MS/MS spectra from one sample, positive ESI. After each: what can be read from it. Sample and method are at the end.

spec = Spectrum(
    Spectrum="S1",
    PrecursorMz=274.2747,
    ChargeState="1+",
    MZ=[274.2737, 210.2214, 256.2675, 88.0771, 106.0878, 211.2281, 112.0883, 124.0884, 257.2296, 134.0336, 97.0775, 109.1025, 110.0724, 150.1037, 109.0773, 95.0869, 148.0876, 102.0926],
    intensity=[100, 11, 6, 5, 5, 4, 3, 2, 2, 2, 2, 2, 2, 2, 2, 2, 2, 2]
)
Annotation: Tentative composition C16H36NO2+. Observed at 9.0 min.

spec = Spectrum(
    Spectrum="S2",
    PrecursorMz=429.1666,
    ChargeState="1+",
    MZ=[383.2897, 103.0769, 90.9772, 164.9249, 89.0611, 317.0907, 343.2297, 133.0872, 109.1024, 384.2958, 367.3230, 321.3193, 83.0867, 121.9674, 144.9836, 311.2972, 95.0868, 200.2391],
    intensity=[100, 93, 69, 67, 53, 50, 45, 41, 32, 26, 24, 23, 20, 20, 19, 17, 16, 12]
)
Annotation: Fragments with one fitting formula: 109.1024 C8H13+, 103.0769 C5H11O2+, 95.0868 C7H11+, 89.0611 C4H9O2+, 83.0867 C6H11+. Observed at 8.9 min.

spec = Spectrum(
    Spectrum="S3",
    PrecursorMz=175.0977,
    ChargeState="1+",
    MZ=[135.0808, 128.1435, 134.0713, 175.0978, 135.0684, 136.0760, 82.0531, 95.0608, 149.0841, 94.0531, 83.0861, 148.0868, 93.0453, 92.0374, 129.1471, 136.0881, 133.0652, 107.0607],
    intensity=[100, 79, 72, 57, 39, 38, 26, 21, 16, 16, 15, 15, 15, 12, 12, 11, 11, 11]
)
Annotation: Tentative composition C9H11N4+. A better scan would help confirm this. Confidence 0.88. Observed at 9.2 min.
Peaks:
175.0978: C9H11N4+ precursor
149.0841: C7H9N4+ (loss of C2H2)
148.0868: C8H10N3+ (loss of HCN)
136.0881: C7H10N3+ (loss of C2HN)
135.0684: C6H7N4+ (loss of C3H4)
134.0713: C7H8N3+ (loss of C2H3N)
107.0607: C6H7N2+ (loss of C3H4N2)
95.0608: C5H7N2+ (loss of C4H4N2)
93.0453: C5H5N2+ (loss of C4H6N2)

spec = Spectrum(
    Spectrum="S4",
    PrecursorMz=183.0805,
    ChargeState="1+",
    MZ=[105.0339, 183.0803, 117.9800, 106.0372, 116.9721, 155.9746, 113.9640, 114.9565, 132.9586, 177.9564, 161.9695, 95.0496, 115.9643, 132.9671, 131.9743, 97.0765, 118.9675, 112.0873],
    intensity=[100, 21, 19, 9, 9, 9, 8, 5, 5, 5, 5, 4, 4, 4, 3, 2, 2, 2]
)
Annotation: [M+H]+ of C13H10O, probably Benzophenone, O=C(c1ccccc1)c1ccccc1. Likely class: Benzene and substituted derivatives. Confidence 0.78. Observed at 9.1 min.
Chance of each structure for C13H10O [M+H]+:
Benzophenone, O=C(c1ccccc1)c1ccccc1 (0.78)
not listed (0.22)
Peaks:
183.0803: C13H11O+ precursor
105.0339: C7H5O+ benzoyl
95.0496: C6H7O+ (loss of C7H4)

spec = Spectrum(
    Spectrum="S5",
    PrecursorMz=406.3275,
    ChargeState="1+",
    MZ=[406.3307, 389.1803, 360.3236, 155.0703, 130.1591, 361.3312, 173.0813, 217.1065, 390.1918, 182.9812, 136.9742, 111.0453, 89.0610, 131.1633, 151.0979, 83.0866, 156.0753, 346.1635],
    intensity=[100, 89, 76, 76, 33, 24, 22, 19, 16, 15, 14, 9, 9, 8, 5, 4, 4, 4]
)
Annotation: Tentative composition C23H45NNaO3+. Another ion of the same compound would help confirm this. Confidence 0.71. Observed at 8.9 min.
Peaks:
406.3307: C23H45NNaO3+ precursor
360.3236: C22H43NNaO+ (loss of CH2O2)
155.0703: C8H11O3+
130.1591: C8H20N+
111.0453: C6H7O2+
83.0866: C6H11+

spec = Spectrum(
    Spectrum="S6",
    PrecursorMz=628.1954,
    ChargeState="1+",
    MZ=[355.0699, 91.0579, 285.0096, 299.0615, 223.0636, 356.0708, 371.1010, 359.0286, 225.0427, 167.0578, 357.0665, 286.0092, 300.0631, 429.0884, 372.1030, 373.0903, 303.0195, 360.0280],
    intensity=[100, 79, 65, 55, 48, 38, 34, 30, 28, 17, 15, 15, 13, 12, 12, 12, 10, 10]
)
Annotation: Likely siloxane background ion. Confidence 0.95. Observed at 8.9 min.

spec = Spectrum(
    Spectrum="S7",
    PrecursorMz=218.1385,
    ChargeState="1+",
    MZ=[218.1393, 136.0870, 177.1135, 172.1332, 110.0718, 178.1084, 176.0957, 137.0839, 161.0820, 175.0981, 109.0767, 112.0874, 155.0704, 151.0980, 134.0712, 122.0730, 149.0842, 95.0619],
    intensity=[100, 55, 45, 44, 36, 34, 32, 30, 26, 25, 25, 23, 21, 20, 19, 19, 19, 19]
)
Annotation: Tentative composition C10H20NO4+. Confidence 0.85. Observed at 9.3 min.
Peaks:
218.1393: C10H20NO4+ precursor
178.1084: C7H16NO4+ (loss of C3H4)
177.1135: C8H17O4+ (loss of C2H3N)
175.0981: C8H15O4+ (loss of C2H5N)
172.1332: C9H18NO2+ (loss of CH2O2)
161.0820: C7H13O4+ (loss of C3H7N)
155.0704: C8H11O3+ (loss of C2H9NO)
151.0980: C6H15O4+ (loss of C4H5N)

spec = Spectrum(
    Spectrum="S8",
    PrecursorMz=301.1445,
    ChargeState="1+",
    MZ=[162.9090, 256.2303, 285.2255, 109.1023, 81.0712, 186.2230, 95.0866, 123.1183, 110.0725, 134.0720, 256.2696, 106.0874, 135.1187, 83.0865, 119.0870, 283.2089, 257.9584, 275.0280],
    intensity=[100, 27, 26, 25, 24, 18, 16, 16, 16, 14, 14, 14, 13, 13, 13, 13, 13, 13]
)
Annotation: Fragments with one fitting formula: 135.1187 C10H15+, 123.1183 C9H15+, 119.0870 C9H11+, 109.1023 C8H13+, 106.0874 C4H12NO2+, 95.0866 C7H11+, 83.0865 C6H11+, 81.0712 C6H9+. Observed at 9.0 min.

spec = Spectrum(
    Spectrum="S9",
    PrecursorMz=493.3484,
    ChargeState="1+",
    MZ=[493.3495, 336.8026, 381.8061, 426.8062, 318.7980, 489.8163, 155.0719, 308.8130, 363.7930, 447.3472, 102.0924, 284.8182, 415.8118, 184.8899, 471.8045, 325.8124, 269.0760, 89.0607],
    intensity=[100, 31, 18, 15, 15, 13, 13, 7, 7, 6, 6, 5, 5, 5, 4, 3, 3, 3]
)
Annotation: Tentative composition C27H50NaO6+. Another ion of the same compound would help confirm this. Observed at 9.2 min.

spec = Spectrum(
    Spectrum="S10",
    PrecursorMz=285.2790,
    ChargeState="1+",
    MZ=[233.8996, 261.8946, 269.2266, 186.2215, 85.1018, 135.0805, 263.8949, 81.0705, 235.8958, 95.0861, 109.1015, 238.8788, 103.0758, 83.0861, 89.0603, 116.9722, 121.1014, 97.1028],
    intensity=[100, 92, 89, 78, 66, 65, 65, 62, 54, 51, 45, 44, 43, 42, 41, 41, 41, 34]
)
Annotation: Likely formula C18H36O2 ([M+H]+, ion C18H37O2+). Observed at 8.9 min.

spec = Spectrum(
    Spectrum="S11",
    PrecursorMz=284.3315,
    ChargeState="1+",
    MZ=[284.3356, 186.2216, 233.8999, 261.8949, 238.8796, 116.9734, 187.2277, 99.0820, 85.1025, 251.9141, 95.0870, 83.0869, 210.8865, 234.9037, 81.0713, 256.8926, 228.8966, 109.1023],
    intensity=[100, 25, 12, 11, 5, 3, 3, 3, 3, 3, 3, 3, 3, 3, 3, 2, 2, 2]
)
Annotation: Fragments with one fitting formula: 85.1025 C6H13+, 83.0869 C6H11+, 81.0713 C6H9+. Observed at 9.2 min.

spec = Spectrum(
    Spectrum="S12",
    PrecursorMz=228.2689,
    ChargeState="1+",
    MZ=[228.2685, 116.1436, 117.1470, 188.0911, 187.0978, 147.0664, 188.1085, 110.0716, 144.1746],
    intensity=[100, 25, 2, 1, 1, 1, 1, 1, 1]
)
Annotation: Ion formula C15H34N+; adduct and structure open. Likely class: Organonitrogen compounds. A better scan would help confirm this. Confidence 0.94. Observed at 9.3 min.
Peaks:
228.2685: C15H34N+ precursor
116.1436: C7H18N+

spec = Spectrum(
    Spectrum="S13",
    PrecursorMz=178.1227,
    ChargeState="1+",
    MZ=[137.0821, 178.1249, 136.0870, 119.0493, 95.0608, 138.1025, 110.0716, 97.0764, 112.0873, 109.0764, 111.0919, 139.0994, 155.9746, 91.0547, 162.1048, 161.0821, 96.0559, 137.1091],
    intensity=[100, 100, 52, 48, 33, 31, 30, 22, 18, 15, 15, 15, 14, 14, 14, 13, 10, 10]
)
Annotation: Mass differences fit C3H9N to 119.0493. Fragments with one fitting formula: 137.1091 C8H13N2+, 109.0764 C6H9N2+, 91.0547 C7H7+. Observed at 9.2 min.

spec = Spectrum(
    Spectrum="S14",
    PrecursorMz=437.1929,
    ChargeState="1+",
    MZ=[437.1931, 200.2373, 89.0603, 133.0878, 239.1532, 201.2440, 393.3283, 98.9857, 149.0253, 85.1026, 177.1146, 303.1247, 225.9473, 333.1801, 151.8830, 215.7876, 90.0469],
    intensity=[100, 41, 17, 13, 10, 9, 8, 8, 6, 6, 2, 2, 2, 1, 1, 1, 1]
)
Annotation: Tentative composition C24H30NaO6+. This spectrum alone may not be enough to confirm it. Observed at 9.2 min.

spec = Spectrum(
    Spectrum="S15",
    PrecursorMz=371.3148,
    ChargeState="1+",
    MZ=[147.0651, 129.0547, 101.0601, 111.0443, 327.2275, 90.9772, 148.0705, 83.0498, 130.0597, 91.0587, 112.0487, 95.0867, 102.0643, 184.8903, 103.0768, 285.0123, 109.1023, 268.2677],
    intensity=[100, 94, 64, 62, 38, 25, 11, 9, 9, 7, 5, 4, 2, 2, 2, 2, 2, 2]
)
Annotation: [M+H]+ of C22H42O4; best candidate, uncertain: Di(2-ethylhexyl) adipate, CCCCC(CC)COC(=O)CCCCC(=O)OCC(CC)CCCC. Likely class: Fatty Acyls. Confidence 0.69. Observed at 9.1 min.
Chance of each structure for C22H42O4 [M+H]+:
Di(2-ethylhexyl) adipate, CCCCC(CC)COC(=O)CCCCC(=O)OCC(CC)CCCC (0.69)
bis(2,2,4-trimethylpentyl) hexanedioate, CC(C)CC(C)(C)COC(=O)CCCCC(=O)OCC(C)(C)CC(C)C (0.05)
Dioctyl adipate, CCCCCCCCOC(=O)CCCCC(=O)OCCCCCCCC (0.04)
not listed (0.22)
Peaks:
147.0651: C6H11O4+
129.0547: C6H9O3+
111.0443: C6H7O2+
101.0601: C5H9O2+
83.0498: C5H7O+

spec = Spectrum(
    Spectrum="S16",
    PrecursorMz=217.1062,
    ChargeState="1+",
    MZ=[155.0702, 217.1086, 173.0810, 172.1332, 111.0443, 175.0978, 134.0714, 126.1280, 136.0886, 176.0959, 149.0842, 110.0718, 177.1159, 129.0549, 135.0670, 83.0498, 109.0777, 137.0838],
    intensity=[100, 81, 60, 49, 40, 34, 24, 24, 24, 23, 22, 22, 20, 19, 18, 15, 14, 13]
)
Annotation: Tentative composition C9H14N4NaO+. Likely class: Carboxylic acids and derivatives. Confidence 0.69. Observed at 9.2 min.
Peaks:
217.1086: C9H14N4NaO+ precursor
175.0978: C9H11N4+ (loss of H3NaO)
173.0810: C7H10N4Na+ (loss of C2H4O)
135.0670: C6H7N4+ (loss of C3H7NaO)
134.0714: C7H8N3+ (loss of C2H6NNaO)
110.0718: C5H8N3+
109.0777: C6H9N2+
83.0498: C5H7O+

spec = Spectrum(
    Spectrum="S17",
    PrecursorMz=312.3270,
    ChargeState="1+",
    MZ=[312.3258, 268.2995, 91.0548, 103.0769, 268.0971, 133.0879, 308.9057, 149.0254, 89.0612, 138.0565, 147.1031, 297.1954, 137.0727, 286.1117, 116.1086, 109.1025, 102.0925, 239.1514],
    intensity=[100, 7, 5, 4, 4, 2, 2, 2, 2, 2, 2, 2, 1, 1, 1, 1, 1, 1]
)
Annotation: Likely formula C20H41NO ([M+H]+, ion C20H42NO+). Observed at 9.3 min.

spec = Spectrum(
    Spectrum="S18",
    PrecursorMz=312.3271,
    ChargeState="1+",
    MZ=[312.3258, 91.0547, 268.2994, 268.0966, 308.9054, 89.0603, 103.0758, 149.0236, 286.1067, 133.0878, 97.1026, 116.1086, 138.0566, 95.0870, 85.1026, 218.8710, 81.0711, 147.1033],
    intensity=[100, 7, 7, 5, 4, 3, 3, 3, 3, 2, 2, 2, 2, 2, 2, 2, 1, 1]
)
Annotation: Likely formula C20H41NO ([M+H]+, ion C20H42NO+). Observed at 8.9 min.

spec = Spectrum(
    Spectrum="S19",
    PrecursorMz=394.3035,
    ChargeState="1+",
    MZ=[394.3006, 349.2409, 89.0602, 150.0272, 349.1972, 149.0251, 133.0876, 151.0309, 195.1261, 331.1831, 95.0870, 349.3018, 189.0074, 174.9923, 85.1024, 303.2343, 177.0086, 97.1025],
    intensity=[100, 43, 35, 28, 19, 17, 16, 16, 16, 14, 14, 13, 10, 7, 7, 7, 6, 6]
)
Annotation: Fragments with one fitting formula: 97.1025 C7H13+, 95.0870 C7H11+, 89.0602 C4H9O2+, 85.1024 C6H13+. Observed at 9.1 min.

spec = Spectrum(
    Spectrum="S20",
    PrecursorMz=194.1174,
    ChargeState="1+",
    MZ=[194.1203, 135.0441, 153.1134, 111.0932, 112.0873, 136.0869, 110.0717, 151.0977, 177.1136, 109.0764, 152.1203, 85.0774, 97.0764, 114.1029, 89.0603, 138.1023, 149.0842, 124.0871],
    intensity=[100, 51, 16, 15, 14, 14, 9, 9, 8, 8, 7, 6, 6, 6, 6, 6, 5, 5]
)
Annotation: Mass differences fit C3H9N to 135.0441. Fragments with one fitting formula: 89.0603 C4H9O2+, 85.0774 C4H9N2+. Observed at 9.1 min.

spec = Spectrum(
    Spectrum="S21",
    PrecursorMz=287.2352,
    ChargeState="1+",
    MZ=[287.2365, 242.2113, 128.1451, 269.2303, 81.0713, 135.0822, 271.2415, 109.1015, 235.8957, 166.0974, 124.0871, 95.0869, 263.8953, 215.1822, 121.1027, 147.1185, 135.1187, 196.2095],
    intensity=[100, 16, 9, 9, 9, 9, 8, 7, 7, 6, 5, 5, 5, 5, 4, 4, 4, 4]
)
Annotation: Ion formula C20H31O+; adduct and structure open. A better scan would help confirm this. Observed at 9.0 min.

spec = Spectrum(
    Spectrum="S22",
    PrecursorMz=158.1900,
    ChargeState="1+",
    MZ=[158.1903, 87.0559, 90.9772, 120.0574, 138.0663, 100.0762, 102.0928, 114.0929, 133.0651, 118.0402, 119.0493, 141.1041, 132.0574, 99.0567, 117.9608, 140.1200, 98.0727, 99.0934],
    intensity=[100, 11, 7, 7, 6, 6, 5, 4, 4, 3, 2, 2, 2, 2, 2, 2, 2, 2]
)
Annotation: No annotation. Observed at 9.3 min.

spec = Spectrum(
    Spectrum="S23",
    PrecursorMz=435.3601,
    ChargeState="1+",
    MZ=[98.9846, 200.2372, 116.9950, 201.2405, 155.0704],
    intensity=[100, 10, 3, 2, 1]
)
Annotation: Tentatively Tris(2-ethylhexyl)phosphate, CCCCC(CC)COP(=O)(OCC(CC)CCCC)OCC(CC)CCCC or a related isomer (C24H51O4P, [M+H]+). Likely class: Organic phosphoric acids and derivatives. Confidence 0.62. Observed at 9.3 min.
Chance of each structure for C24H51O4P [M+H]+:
Tris(2-ethylhexyl)phosphate, CCCCC(CC)COP(=O)(OCC(CC)CCCC)OCC(CC)CCCC (0.48)
trioctyl phosphate, CCCCCCCCOP(=O)(OCCCCCCCC)OCCCCCCCC (0.04)
didodecyl hydrogen phosphate, CCCCCCCCCCCCOP(=O)(O)OCCCCCCCCCCCC (0.04)
not listed (0.44)
Peaks:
98.9846: H4O4P+

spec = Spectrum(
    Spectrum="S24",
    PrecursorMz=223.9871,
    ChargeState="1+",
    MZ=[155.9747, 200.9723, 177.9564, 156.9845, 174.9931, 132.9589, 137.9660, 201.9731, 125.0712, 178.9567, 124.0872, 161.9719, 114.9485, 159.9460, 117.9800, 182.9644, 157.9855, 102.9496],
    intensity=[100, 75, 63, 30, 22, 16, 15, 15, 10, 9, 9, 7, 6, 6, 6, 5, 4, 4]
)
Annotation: Likely inorganic or metal-containing ion. Confidence 0.80. Observed at 9.3 min.

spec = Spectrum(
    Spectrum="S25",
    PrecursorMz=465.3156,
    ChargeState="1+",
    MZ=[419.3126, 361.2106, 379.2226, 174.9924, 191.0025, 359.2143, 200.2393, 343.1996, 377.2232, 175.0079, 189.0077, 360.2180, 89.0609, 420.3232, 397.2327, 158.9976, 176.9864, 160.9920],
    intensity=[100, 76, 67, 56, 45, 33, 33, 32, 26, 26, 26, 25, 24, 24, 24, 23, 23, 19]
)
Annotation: Mass differences fit CH2O2 to 419.3126. Fragments with one fitting formula: 89.0609 C4H9O2+. Observed at 9.0 min.

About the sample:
MS platform: Q Exactive
Preparation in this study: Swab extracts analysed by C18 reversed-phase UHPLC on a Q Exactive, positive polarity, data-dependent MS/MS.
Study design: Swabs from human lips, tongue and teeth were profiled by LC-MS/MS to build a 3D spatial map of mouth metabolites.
Sample: method: C18 RP-UHPLC, Q Exactive, positive mode; run type: standard
Study: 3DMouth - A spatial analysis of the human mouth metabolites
